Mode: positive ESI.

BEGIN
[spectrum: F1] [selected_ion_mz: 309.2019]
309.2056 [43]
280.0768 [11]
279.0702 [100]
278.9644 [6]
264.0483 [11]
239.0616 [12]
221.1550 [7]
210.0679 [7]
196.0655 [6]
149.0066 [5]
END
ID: Tentative composition C16H30NaO4+. This scan alone may not settle the call. Much of the strong signal is not assigned to this ion. RT = 6.8 min

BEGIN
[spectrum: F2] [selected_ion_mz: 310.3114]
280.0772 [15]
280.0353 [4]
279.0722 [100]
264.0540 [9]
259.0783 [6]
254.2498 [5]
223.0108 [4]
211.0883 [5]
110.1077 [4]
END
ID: Tentative composition C20H40NO+. This scan alone may not settle the call. Much of the strong signal is not assigned to this ion. RT = 7.6 min

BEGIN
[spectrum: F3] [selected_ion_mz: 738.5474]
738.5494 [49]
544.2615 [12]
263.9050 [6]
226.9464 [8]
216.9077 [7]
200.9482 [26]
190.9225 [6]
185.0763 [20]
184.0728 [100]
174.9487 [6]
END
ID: A weak lead: PC O-34:5, C42H76NO7P, [M+H]+. This scan alone may not settle the call. RT = 8.5 min.
Annotated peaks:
738.5494 C42H77NO7P+ precursor
184.0728 C5H15NO4P+

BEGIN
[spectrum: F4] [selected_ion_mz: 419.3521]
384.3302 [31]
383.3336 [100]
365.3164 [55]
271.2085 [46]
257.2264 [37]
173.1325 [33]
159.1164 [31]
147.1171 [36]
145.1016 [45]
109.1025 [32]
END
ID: The ion is C27H47O3+. RT = 5.5 min

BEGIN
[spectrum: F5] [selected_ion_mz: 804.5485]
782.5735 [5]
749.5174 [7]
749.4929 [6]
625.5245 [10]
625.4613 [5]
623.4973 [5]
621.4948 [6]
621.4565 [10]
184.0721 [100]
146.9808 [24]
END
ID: C46H79NO8P+; most likely C46H78NO8P as [M+H]+. No structure assigned. Likely class: Glycerophospholipids. RT = 8.0 min.
Annotated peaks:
749.5174 C43H74O8P+ (loss of C3H5N)
621.4565 C40H61O5+
184.0721 C5H15NO4P+

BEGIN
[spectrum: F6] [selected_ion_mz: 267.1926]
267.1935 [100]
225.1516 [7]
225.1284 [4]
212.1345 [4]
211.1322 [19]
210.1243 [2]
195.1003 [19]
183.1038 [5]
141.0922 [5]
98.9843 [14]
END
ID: Losses from the precursor: C4H8 to 211.1322. RT = 5.9 min

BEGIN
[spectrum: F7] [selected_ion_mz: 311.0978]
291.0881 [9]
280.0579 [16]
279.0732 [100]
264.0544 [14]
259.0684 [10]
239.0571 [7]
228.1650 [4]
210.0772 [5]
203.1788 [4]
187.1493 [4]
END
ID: Losses from the precursor: CH5N to 280.0579, CH4O to 279.0732. Candidate ion formulas, none certain: C12H15N4O6+ (48% of fragment height). RT = 6.3 min

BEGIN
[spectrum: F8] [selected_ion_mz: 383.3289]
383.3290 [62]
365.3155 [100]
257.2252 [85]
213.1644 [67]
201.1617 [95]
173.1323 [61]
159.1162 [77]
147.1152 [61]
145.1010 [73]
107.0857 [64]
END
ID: C27H43O+; most likely C27H46O3 as [M+H-2H2O]+. No structure assigned. Likely class: Steroids and steroid derivatives. RT = 7.1 min.
Annotated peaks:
383.3290 C27H43O+ precursor
257.2252 C19H29+
213.1644 C16H21+
173.1323 C13H17+
159.1162 C12H15+
145.1010 C11H13+
107.0857 C8H11+

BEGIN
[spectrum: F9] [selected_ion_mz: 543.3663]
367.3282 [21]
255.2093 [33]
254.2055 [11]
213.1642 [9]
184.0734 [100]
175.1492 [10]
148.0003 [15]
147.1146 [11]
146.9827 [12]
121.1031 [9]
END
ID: Unassigned. RT = 5.7 min

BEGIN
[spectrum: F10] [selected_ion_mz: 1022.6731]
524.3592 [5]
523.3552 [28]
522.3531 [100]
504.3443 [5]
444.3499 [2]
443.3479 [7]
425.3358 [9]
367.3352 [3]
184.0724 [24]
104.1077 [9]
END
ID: Tentative composition C52H92N7O13+. The call may need more than this one scan. Much of the strong signal is not assigned to this ion. RT = 6.1 min

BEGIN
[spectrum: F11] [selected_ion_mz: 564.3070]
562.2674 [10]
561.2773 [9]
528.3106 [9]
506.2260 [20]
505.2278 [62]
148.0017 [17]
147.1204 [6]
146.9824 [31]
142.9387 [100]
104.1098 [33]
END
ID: Tentative composition C28H48NNaO7P+. Much of the strong signal is not assigned to this ion. RT = 5.6 min

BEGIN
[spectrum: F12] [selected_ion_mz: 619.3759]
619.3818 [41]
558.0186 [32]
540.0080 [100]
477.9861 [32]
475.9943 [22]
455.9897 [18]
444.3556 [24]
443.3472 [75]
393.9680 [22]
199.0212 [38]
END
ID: Tentative composition C33H56NaO9+. Much of the strong signal is not assigned to this ion. RT = 5.7 min

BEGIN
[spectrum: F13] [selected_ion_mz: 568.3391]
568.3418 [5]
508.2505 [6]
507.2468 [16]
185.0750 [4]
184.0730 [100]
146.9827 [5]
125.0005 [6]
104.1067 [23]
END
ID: Probably LPC 22:6, C30H50NO7P, as [M+H]+. RT = 5.8 min.
Annotated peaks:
568.3418 C30H51NO7P+ precursor
184.0730 C5H15NO4P+
146.9827 C4H4O4P+
125.0005 C2H6O4P+
104.1067 C5H14NO+

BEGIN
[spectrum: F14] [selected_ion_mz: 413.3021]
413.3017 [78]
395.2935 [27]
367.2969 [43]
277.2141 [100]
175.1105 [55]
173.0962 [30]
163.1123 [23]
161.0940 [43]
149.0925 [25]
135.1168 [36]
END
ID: C27H41O3+; most likely C27H40O3 as [M+H]+. No structure assigned. Likely class: Steroids and steroid derivatives. RT = 7.0 min.
Annotated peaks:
413.3017 C27H41O3+ precursor
395.2935 C27H39O2+ (loss of H2O)
367.2969 C26H39O+ (loss of CH2O2)
277.2141 C18H29O2+
175.1105 C12H15O+
173.0962 C12H13O+
163.1123 C11H15O+
135.1168 C10H15+
Structure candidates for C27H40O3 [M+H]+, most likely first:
0.15 CC(CCCC(C)C1CCC2C3C=CC4=CC(=O)CCC4(C)C3CCC12C)C(=O)O (in silico)
0.04 COC(=O)CCCCC(C)C1CCC2C3C=CC4=CC(=O)CCC4(C)C3CCC12C
0.81 something else

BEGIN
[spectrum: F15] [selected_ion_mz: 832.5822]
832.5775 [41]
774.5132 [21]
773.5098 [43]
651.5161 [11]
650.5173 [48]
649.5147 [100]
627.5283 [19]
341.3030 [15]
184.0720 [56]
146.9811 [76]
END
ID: Tentative composition C46H84NNaO8P+. Likely class: Glycerophospholipids. RT = 7.6 min.
Annotated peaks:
832.5775 C46H84NNaO8P+ precursor
773.5098 C43H75NaO8P+ (loss of C3H9N)
341.3030 C21H41O3+
146.9811 C2H5NaO4P+

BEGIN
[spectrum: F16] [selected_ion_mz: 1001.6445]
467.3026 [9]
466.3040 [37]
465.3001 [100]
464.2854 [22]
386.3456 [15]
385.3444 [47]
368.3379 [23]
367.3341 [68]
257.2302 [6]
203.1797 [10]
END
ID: Tentative composition C54H97O12S2+. Likely class: Steroids and steroid derivatives. RT = 6.1 min.
Annotated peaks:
385.3444 C27H45O+
367.3341 C27H43+
257.2302 C16H33S+
203.1797 C15H23+
Structure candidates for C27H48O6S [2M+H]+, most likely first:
0.10 CC(C)C(CCC(C)C1CCC2C3C(O)CC4CC(O)CCC4(C)C3CCC12C)OS(=O)(=O)O
0.07 CC(CCCC(C)C1CCC2C3C(O)CC4CC(O)CCC4(C)C3CCC12C)COS(=O)(=O)O (in silico)
0.83 something else

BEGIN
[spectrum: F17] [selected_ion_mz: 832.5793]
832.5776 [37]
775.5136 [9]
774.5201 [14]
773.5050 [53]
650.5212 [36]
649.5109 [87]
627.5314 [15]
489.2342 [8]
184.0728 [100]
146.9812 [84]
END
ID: Tentative composition C46H84NNaO8P+. Likely class: Glycerophospholipids. RT = 8.2 min.
Annotated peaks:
832.5776 C46H84NNaO8P+ precursor
773.5050 C43H75NaO8P+ (loss of C3H9N)
489.2342 C25H39NaO6P+
146.9812 C2H5NaO4P+

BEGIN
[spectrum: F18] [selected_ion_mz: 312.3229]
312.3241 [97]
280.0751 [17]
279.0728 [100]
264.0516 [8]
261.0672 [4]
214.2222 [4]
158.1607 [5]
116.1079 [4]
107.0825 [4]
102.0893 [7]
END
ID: Tentative composition C20H42NO+. This scan alone may not settle the call. Much of the strong signal is not assigned to this ion. RT = 8.2 min

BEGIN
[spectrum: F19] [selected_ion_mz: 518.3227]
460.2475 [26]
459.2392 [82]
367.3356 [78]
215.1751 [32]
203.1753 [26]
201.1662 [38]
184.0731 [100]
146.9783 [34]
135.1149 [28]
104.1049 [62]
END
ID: A weak lead: LPC 18:3, C26H48NO7P, [M+H]+. RT = 5.9 min

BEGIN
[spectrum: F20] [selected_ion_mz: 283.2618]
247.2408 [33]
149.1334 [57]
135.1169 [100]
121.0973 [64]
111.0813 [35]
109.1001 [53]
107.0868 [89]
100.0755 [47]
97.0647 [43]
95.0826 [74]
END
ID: Tentative composition C18H35O2+. This scan alone may not settle the call. Much of the strong signal is not assigned to this ion. RT = 7.6 min

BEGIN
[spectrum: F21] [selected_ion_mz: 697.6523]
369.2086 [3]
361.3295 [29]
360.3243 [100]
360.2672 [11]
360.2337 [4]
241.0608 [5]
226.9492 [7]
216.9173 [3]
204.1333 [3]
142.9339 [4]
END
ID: Tentative composition C44H86N2NaO2+. Another ion of the same compound would help confirm this. RT = 8.3 min

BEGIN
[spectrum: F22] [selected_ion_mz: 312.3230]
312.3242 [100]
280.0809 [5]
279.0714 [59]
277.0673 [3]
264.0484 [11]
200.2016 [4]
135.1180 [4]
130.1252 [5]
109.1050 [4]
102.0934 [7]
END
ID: Tentative composition C20H42NO+. This scan alone may not settle the call. RT = 7.8 min

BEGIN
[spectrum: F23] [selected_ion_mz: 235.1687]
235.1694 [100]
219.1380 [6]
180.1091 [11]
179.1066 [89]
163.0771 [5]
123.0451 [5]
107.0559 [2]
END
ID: C15H23O2+; most likely C15H22O2 as [M+H]+. No structure assigned. This scan alone may not settle the call. RT = 6.1 min.
Annotated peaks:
235.1694 C15H23O2+ precursor
219.1380 C14H19O2+ (loss of CH4)
179.1066 C11H15O2+ (loss of C4H8)
123.0451 C7H7O2+

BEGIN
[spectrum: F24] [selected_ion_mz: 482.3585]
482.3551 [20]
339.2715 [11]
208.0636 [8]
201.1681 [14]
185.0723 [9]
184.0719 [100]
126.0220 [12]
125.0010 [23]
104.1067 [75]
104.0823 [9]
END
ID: C24H53NO6P+; most likely C24H52NO6P as [M+H]+. No structure assigned. Likely class: Glycerophospholipids. This scan alone may not settle the call. RT = 6.1 min.
Annotated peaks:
482.3551 C24H53NO6P+ precursor
184.0719 C5H15NO4P+
125.0010 C2H6O4P+
104.1067 C5H14NO+

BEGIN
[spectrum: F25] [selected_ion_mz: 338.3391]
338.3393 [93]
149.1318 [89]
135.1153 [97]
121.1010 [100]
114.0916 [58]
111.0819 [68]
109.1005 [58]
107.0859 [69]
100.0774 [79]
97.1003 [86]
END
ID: A weak lead: FA 22:1 amide, C22H43NO, [M+H]+. RT = 8.3 min.
Annotated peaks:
338.3393 C22H44NO+ precursor
149.1318 C11H17+
135.1153 C10H15+
121.1010 C9H13+
114.0916 C6H12NO+
109.1005 C8H13+
107.0859 C8H11+
97.1003 C7H13+

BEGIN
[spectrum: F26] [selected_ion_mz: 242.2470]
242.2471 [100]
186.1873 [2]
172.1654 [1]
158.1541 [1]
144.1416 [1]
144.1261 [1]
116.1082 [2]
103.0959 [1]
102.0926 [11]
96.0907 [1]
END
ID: C15H32NO+; most likely C15H31NO as [M+H]+. No structure assigned. RT = 6.7 min.
Annotated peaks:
242.2471 C15H32NO+ precursor
158.1541 C9H20NO+ (loss of C6H12)
116.1082 C6H14NO+
102.0926 C5H12NO+

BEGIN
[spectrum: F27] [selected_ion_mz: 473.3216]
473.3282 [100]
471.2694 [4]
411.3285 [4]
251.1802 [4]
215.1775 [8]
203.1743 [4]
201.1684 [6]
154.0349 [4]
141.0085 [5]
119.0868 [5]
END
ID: The ion is C27H46NaO5+. Another ion of the same compound would help confirm this. RT = 5.7 min

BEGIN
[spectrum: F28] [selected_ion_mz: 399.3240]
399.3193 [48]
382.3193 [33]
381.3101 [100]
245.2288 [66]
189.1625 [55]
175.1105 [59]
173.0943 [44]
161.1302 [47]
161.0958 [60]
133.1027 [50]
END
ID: The ion is C27H43O2+. Likely class: Steroids and steroid derivatives. RT = 7.2 min.
Annotated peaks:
189.1625 C14H21+
175.1105 C12H15O+
161.0958 C11H13O+
Structure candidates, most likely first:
0.29 CC(CCCC(C)(C)O)C1CCC2C3CC=C4CC(=O)C=CC4(C)C3CCC12C as [M+H]+
0.11 CC(C)C(O)CCC(C)C1CCC2C3C=CC4=CC(=O)CCC4(C)C3CCC12C as [M+H]+
0.06 9,10-seco-5,7,10(19),22-cholestatetraene-1,3-diol, C=C1C(=CC=C2CCCC3(C)C2CCC3C(C)C=CCC(C)C)CC(O)CC1O as [M+H]+
0.03 C=C(C)CCCC(C)C1CCC2C3C(O)CC4=CC(=O)CCC4(C)C3CCC12C as [M+H]+
0.03 7alpha,24-dihydroxycholest-4-en-3-one, CC(C)C(O)CCC(C)C1CCC2C3C(O)CC4=CC(=O)CCC4(C)C3CCC12C as [M+H-H2O]+
0.48 something else

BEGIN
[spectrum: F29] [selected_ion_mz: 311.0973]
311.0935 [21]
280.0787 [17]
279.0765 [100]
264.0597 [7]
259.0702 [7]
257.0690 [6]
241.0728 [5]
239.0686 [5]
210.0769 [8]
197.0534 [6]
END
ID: The ion is C15H14F3N2O2+. This scan alone may not settle the call. RT = 8.3 min

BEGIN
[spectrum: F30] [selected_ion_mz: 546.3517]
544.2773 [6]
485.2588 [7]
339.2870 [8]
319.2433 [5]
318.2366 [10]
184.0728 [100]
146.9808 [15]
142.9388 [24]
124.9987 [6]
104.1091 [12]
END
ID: C28H53NO7P+; most likely C28H52NO7P as [M+H]+. No structure assigned. Likely class: Glycerophospholipids. RT = 6.0 min.
Annotated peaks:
339.2870 C21H39O3+
184.0728 C5H15NO4P+
124.9987 C2H6O4P+

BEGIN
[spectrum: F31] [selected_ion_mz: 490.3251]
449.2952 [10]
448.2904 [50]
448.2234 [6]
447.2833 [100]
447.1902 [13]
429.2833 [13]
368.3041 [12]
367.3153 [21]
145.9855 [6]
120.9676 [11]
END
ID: A weak lead: LPE O-18:0, C23H50NO6P, [M+Na]+. RT = 6.5 min.
Annotated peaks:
447.2833 C21H45NaO6P+ (loss of C2H5N)
367.3153 C21H44NaO3+
120.9676 C2H2O4P+

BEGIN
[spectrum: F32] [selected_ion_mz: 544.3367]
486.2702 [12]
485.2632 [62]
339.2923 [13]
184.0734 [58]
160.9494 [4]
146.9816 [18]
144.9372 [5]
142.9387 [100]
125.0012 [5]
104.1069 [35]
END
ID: The ion is C26H52NNaO7P+. Likely class: Glycerophospholipids. RT = 6.1 min.
Annotated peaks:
485.2632 C23H43NaO7P+ (loss of C3H9N)
146.9816 C2H5NaO4P+
104.1069 C5H14NO+

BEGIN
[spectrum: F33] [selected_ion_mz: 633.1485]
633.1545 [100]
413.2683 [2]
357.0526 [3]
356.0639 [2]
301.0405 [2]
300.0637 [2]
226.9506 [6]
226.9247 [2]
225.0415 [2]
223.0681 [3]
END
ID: Likely siloxane background ion. This scan alone may not settle the call. RT = 8.2 min

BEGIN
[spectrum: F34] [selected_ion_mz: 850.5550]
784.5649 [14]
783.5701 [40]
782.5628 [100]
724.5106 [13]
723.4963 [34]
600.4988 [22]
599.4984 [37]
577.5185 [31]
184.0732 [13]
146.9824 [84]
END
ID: Tentative composition C45H82NNaO10P+. Another ion of the same compound would help confirm this. RT = 8.1 min.
Annotated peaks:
146.9824 C2H5NaO4P+

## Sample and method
Source given for the study: animalia
Acquired on: maXis
Preparation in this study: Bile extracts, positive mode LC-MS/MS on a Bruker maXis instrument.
Sample metadata: material: bile; method: positive mode LC-MS/MS, maXis
Study: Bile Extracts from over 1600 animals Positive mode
